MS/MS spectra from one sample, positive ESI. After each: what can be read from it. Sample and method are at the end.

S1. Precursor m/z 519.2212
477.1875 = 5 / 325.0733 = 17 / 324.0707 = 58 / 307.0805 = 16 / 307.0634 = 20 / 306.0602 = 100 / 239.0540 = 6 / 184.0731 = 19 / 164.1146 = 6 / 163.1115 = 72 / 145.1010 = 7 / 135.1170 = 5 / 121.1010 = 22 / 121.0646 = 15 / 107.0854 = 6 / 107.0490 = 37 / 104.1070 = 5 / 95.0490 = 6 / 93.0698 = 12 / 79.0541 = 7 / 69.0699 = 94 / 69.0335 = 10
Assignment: Low-mass fragments fit 163.1115 C11H15O+, 145.1010 C11H13+, 135.1170 C10H15+, 121.1010 C9H13+, 121.0646 C8H9O+, 107.0854 C8H11+, 107.0490 C7H7O+, 104.1070 C5H14NO+, 95.0490 C6H7O+, 93.0698 C7H9+, 79.0541 C6H7+, 69.0699 C5H9+, 69.0335 C4H5O+. Observed at 356 s.

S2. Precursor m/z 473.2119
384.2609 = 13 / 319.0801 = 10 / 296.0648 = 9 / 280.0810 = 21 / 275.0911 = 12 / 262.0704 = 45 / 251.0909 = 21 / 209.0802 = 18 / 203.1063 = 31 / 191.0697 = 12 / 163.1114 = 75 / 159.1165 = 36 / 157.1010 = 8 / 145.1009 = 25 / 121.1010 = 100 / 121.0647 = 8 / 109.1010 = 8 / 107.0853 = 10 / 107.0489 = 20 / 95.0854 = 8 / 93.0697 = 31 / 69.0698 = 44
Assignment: Low-mass fragments fit 163.1114 C11H15O+, 159.1165 C12H15+, 157.1010 C12H13+, 145.1009 C11H13+, 121.1010 C9H13+, 121.0647 C8H9O+, 109.1010 C8H13+, 107.0853 C8H11+, 107.0489 C7H7O+, 95.0854 C7H11+, 93.0697 C7H9+, 69.0698 C5H9+. Observed at 364 s.

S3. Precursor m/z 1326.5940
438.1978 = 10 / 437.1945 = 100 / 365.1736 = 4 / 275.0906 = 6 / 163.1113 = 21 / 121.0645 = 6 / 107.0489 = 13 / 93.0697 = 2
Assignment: Low-mass fragments fit 163.1113 C11H15O+, 121.0645 C8H9O+, 107.0489 C7H7O+. Observed at 383 s.

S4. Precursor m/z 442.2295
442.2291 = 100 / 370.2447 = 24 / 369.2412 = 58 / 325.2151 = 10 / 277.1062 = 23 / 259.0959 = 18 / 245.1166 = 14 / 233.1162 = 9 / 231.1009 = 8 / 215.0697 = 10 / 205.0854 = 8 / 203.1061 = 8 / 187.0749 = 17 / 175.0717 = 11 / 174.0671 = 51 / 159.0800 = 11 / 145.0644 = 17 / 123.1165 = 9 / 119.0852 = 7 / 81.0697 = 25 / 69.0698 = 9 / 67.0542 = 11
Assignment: Low-mass fragments fit 123.1165 C9H15+, 119.0852 C9H11+, 81.0697 C6H9+, 69.0698 C5H9+, 67.0542 C5H7+. Observed at 376 s.

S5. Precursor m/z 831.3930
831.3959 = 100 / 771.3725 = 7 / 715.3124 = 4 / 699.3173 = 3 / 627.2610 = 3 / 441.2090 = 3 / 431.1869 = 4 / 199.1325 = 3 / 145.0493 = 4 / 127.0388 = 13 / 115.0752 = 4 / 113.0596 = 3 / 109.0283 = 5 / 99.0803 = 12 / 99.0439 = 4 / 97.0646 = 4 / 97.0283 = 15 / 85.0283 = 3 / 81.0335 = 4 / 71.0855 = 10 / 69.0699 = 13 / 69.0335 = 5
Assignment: Neutral losses: C2H4O2 to 771.3725. Low-mass fragments fit 145.0493 C6H9O4+, 127.0388 C6H7O3+, 115.0752 C6H11O2+, 113.0596 C6H9O2+, 109.0283 C6H5O2+, 99.0803 C6H11O+, 99.0439 C5H7O2+, 97.0646 C6H9O+, 97.0283 C5H5O2+, 85.0283 C4H5O2+, 81.0335 C5H5O+, 71.0855 C5H11+, 69.0699 C5H9+, 69.0335 C4H5O+. Observed at 388 s.

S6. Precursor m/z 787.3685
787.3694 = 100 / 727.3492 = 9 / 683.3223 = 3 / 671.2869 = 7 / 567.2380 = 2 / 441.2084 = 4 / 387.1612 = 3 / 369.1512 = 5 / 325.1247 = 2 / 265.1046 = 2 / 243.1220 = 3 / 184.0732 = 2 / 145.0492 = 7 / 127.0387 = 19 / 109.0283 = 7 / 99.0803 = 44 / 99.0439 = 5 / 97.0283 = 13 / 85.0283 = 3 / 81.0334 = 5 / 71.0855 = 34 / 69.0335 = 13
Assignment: Ion C36H60NaO17+, likely [M+Na]+ of C36H60O17; structure open. Observed at 386 s.
Annotated peaks: 69.0335 = C4H5O+; 71.0855 = C5H11+; 81.0334 = C5H5O+; 85.0283 = C4H5O2+; 97.0283 = C5H5O2+; 99.0439 = C5H7O2+; 99.0803 = C6H11O+; 109.0283 = C6H5O2+; 127.0387 = C6H7O3+; 145.0492 = C6H9O4+; 243.1220 = C12H19O5+; 265.1046 = C12H18NaO5+; 325.1247 = C14H22NaO7+; 369.1512 = C16H26NaO8+; 387.1612 = C16H28NaO9+; 441.2084 = C20H34NaO9+; 671.2869 = C30H48NaO15+ (loss of C6H12O2); 683.3223 = C32H52NaO14+ (loss of C4H8O3); 727.3492 = C34H56NaO15+ (loss of C2H4O2); 787.3694 = C36H60NaO17+ precursor

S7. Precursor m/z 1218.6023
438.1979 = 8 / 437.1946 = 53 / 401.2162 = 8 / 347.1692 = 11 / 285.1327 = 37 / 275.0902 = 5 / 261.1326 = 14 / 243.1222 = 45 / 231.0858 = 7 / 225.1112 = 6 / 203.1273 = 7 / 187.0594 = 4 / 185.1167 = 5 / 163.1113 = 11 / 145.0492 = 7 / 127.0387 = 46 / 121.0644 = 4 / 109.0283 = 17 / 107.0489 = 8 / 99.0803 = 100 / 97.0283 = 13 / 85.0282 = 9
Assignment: Low-mass fragments fit 163.1113 C11H15O+, 145.0492 C6H9O4+, 127.0387 C6H7O3+, 109.0283 C6H5O2+, 107.0489 C7H7O+, 99.0803 C6H11O+, 97.0283 C5H5O2+, 85.0282 C4H5O2+. Observed at 388 s.

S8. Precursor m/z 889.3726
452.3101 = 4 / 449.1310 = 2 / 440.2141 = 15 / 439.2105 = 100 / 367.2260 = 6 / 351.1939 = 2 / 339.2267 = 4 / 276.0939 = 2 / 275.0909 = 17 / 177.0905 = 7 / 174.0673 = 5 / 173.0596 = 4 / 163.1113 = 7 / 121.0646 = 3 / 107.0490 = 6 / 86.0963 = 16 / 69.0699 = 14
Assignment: Low-mass fragments fit 163.1113 C11H15O+, 107.0490 C7H7O+, 86.0963 C5H12N+, 69.0699 C5H9+. Possible markers: 86.0963 (leucine or isoleucine immonium). Observed at 360 s.

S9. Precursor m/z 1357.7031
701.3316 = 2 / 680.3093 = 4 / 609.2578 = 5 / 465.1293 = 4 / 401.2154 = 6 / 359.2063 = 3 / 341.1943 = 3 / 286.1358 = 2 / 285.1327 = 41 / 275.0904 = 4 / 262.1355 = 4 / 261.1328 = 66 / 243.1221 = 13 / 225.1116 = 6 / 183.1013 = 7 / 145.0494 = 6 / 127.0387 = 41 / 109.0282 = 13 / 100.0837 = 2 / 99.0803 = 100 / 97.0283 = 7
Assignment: Low-mass fragments fit 145.0494 C6H9O4+, 127.0387 C6H7O3+, 109.0282 C6H5O2+, 99.0803 C6H11O+, 97.0283 C5H5O2+. Observed at 374 s.

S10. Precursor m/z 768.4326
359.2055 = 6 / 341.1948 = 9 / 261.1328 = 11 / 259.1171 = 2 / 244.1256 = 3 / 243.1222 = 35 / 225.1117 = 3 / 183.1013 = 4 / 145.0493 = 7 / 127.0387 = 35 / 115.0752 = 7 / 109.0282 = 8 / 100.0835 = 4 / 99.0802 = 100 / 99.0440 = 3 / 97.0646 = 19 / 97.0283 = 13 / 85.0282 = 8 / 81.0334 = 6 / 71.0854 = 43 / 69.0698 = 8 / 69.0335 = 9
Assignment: Best ion formula, uncertain: C36H66NO16+. Observed at 382 s.
Annotated peaks: 69.0335 = C4H5O+; 69.0698 = C5H9+; 71.0854 = C5H11+; 81.0334 = C5H5O+; 85.0282 = C4H5O2+; 97.0283 = C5H5O2+; 97.0646 = C6H9O+; 99.0802 = C6H11O+; 109.0282 = C6H5O2+; 115.0752 = C6H11O2+; 127.0387 = C6H7O3+; 145.0493 = C6H9O4+; 243.1222 = C12H19O5+; 261.1328 = C12H21O6+; 341.1948 = C18H29O6+; 359.2055 = C18H31O7+

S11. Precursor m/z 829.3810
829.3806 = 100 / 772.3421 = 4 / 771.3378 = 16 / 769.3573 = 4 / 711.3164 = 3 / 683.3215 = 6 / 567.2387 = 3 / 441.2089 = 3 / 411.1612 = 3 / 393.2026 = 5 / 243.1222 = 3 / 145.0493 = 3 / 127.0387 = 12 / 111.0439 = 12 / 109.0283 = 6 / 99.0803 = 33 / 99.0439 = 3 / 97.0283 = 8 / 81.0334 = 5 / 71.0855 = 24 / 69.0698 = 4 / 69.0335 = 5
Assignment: Neutral losses: C6H10O4 to 683.3215. Low-mass fragments fit 145.0493 C6H9O4+, 127.0387 C6H7O3+, 111.0439 C6H7O2+, 109.0283 C6H5O2+, 99.0803 C6H11O+, 99.0439 C5H7O2+, 97.0283 C5H5O2+, 81.0334 C5H5O+, 71.0855 C5H11+, 69.0698 C5H9+, 69.0335 C4H5O+. Observed at 381 s.

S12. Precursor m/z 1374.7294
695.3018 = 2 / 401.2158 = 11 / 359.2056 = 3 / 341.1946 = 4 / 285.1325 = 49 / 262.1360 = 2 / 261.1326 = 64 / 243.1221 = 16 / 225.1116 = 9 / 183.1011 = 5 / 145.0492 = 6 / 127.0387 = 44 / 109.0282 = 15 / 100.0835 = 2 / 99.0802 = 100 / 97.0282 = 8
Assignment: Low-mass fragments fit 145.0492 C6H9O4+, 127.0387 C6H7O3+, 109.0282 C6H5O2+, 99.0802 C6H11O+, 97.0282 C5H5O2+. Observed at 373 s.

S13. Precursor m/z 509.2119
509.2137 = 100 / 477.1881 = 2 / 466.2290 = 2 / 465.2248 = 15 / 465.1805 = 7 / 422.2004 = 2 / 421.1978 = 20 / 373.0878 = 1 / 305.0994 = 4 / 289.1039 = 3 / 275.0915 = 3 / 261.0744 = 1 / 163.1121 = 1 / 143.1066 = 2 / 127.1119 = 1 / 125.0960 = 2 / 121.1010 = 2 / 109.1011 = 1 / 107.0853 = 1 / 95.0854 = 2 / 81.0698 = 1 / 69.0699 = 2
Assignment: Best ion formula, uncertain: C27H34NaO8+. A better scan would help confirm this. Observed at 355 s.
Annotated peaks: 69.0699 = C5H9+; 81.0698 = C6H9+; 95.0854 = C7H11+; 107.0853 = C8H11+; 109.1011 = C8H13+; 121.1010 = C9H13+; 125.0960 = C8H13O+; 127.1119 = C8H15O+; 143.1066 = C8H15O2+; 163.1121 = C11H15O+; 261.0744 = C14H13O5+; 275.0915 = C15H15O5+; 289.1039 = C14H18NaO5+; 305.0994 = C14H18NaO6+; 373.0878 = C17H18NaO8+ (loss of C10H16); 421.1978 = C24H30NaO5+ (loss of C3H4O3); 465.2248 = C26H34NaO6+ (loss of CO2); 477.1881 = C26H30NaO7+ (loss of CH4O); 509.2137 = C27H34NaO8+ precursor

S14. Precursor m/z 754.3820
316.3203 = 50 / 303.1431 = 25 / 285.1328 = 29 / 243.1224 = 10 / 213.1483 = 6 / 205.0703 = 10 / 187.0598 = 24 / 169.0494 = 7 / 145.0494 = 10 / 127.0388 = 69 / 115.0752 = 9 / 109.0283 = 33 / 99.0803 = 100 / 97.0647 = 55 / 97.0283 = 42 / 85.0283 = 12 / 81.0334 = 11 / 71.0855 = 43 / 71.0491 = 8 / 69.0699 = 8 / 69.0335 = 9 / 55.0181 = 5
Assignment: Low-mass fragments fit 169.0494 C8H9O4+, 145.0494 C6H9O4+, 127.0388 C6H7O3+, 115.0752 C6H11O2+, 109.0283 C6H5O2+, 99.0803 C6H11O+, 97.0647 C6H9O+, 97.0283 C5H5O2+, 85.0283 C4H5O2+, 81.0334 C5H5O+, 71.0855 C5H11+, 71.0491 C4H7O+, 69.0699 C5H9+, 69.0335 C4H5O+, 55.0181 C3H3O+. Ranked ion formulas (unconfirmed): C32H61NNaO17+ 0.10. Observed at 371 s.

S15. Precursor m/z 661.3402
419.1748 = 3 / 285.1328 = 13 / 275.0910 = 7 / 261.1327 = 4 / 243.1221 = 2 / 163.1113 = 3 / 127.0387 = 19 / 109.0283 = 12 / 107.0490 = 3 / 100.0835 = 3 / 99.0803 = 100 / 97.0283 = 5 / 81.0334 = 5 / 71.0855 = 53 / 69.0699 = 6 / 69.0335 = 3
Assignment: Low-mass fragments fit 127.0387 C6H7O3+, 109.0283 C6H5O2+, 99.0803 C6H11O+, 97.0283 C5H5O2+, 81.0334 C5H5O+, 71.0855 C5H11+, 69.0699 C5H9+. Ranked ion formulas (unconfirmed): C32H53O14+ 0.23. Observed at 374 s.

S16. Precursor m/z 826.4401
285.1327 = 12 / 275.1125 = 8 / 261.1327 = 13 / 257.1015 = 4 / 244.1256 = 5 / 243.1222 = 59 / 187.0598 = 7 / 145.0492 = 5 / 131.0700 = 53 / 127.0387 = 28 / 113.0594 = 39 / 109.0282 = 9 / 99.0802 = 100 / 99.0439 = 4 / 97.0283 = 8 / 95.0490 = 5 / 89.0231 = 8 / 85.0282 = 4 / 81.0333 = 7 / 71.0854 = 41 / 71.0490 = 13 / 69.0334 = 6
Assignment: Low-mass fragments fit 145.0492 C6H9O4+, 131.0700 C6H11O3+, 127.0387 C6H7O3+, 113.0594 C6H9O2+, 109.0282 C6H5O2+, 99.0802 C6H11O+, 97.0283 C5H5O2+, 89.0231 C3H5O3+, 81.0333 C5H5O+, 71.0854 C5H11+, 71.0490 C4H7O+, 69.0334 C4H5O+. Observed at 372 s.

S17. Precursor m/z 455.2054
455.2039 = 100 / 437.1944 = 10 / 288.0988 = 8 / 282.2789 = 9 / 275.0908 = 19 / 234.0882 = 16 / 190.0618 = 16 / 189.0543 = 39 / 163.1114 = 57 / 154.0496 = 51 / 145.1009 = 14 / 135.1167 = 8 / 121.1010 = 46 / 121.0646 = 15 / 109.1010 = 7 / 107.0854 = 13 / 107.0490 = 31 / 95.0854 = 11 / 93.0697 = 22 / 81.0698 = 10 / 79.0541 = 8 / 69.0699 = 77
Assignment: Ion C26H31O7+, likely [M+H]+ of C26H30O7; structure open. Observed at 365 s.
Possible structures for C26H30O7 [M+H]+ (probability): 24% Bulgarialactone D, CCC(C)C=CC=CC=CC(=O)C=C(O)C1=C2CC3=C(COC(CO)C3)C(=O)C2(C)OC1=O; 76% none of these
Annotated peaks: 69.0699 = C5H9+; 79.0541 = C6H7+; 81.0698 = C6H9+; 93.0697 = C7H9+; 95.0854 = C7H11+; 107.0490 = C7H7O+; 107.0854 = C8H11+; 109.1010 = C8H13+; 121.0646 = C8H9O+; 121.1010 = C9H13+; 135.1167 = C10H15+; 145.1009 = C11H13+; 163.1114 = C11H15O+; 189.0543 = C11H9O3+; 190.0618 = C11H10O3+•; 234.0882 = C13H14O4+•; 275.0908 = C15H15O5+ (loss of C11H16O2); 288.0988 = C16H16O5+•; 437.1944 = C26H29O6+ (loss of H2O); 455.2039 = C26H31O7+ precursor

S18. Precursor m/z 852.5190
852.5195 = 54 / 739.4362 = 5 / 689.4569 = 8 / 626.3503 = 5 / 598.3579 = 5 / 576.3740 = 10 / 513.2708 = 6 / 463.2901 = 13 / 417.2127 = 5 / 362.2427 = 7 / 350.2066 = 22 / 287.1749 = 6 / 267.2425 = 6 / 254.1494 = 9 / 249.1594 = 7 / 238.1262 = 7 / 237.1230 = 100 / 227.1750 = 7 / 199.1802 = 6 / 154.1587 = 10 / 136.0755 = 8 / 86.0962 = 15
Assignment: Low-mass fragments fit 154.1587 C10H20N+, 136.0755 C8H10NO+, 86.0962 C5H12N+. Observed at 367 s.

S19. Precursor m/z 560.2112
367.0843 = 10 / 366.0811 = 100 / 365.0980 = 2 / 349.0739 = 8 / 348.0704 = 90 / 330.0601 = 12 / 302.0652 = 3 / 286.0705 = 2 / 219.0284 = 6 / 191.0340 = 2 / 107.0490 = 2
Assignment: Unassigned. Observed at 366 s.

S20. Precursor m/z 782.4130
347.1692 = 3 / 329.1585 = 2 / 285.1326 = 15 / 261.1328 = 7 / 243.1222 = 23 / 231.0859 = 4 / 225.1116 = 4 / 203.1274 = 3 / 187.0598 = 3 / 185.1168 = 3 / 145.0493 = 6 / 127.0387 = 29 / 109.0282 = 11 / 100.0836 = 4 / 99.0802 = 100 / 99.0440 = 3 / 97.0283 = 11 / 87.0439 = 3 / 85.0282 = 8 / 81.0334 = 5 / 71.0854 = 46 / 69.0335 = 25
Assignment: Best ion formula, uncertain: C36H64NO17+. Observed at 386 s.
Annotated peaks: 69.0335 = C4H5O+; 71.0854 = C5H11+; 81.0334 = C5H5O+; 85.0282 = C4H5O2+; 97.0283 = C5H5O2+; 99.0802 = C6H11O+; 109.0282 = C6H5O2+; 127.0387 = C6H7O3+; 145.0493 = C6H9O4+; 243.1222 = C12H19O5+; 261.1328 = C12H21O6+; 285.1326 = C14H21O6+

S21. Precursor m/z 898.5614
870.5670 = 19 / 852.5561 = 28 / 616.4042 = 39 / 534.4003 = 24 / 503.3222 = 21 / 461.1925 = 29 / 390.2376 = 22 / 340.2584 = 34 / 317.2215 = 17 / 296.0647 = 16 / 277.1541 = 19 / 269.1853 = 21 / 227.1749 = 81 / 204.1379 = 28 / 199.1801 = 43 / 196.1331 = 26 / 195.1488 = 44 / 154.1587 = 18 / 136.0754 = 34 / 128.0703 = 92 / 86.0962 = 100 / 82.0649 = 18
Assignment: Neutral losses: CO to 870.5670, CH2O2 to 852.5561. Low-mass fragments fit 154.1587 C10H20N+, 136.0754 C8H10NO+, 128.0703 C6H10NO2+, 86.0962 C5H12N+, 82.0649 C5H8N+. Possible markers: 136.0754 (tyrosine immonium), 86.0962 (leucine or isoleucine immonium). Observed at 376 s.

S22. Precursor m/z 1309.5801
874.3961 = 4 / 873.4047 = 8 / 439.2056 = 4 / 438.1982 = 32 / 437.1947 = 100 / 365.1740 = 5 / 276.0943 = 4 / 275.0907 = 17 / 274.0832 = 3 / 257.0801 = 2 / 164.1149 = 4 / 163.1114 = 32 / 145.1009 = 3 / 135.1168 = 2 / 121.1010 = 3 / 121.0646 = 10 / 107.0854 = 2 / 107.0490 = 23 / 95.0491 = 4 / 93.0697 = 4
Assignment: Low-mass fragments fit 163.1114 C11H15O+, 121.0646 C8H9O+, 107.0490 C7H7O+. Observed at 385 s.

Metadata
Organism or sample type: Alternaria
Mass spectrometer: Q Exactive
Material: fungal culture extract
Method: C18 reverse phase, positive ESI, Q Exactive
Time: 3 weeks
Extract: ethyl acetate
Title: Chemical and Genetic Fungal Diversity
Keywords: LCMS, ALTERNARIA
